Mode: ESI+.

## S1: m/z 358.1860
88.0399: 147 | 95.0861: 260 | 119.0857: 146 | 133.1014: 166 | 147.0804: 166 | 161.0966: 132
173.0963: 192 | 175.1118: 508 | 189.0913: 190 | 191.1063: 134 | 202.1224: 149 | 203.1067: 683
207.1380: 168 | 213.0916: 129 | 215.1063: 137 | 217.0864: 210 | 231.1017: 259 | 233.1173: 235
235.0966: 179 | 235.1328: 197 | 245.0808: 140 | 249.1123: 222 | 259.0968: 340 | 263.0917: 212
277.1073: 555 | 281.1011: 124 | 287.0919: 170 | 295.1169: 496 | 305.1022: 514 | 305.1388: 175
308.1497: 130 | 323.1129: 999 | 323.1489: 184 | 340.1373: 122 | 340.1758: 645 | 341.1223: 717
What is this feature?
Ion formula C17H28NO7+; adduct and structure open. This ion alone may not settle the call. Confidence 0.93. RT = 3.5 min.
Fragment ions: 340.1758 C17H26NO6+ (H2O lost) | 323.1489 C17H23O6+ (H2O + NH3 lost) | 308.1497 C16H22NO5+ (CH6O2 lost) | 305.1388 C17H21O5+ (2 H2O + NH3 lost) | 277.1073 C15H17O5+ (C2H11NO2 lost) | 263.0917 C14H15O5+ (C3H13NO2 lost) | 259.0968 C15H15O4+ (C2H13NO3 lost) | 249.1123 C14H17O4+ | 245.0808 C14H13O4+ | 235.1328 C14H19O3+ | 233.1173 C14H17O3+ | 231.1017 C14H15O3+ | 215.1063 C14H15O2+ | 213.0916 C14H13O2+ | 207.1380 C13H19O2+ | 191.1063 C12H15O2+ | 189.0913 C12H13O2+ | 175.1118 C12H15O+ | 173.0963 C12H13O+ | 161.0966 C11H13O+ | 147.0804 C10H11O+ | 119.0857 C9H11+ | 95.0861 C7H11+ | 88.0399 C3H6NO2+

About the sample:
Source given for the study: environmental samples
MS platform: Q Exactive
Preparation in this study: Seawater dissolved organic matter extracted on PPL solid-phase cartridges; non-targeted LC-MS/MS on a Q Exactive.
Extract: PPL solid-phase extraction
Setting: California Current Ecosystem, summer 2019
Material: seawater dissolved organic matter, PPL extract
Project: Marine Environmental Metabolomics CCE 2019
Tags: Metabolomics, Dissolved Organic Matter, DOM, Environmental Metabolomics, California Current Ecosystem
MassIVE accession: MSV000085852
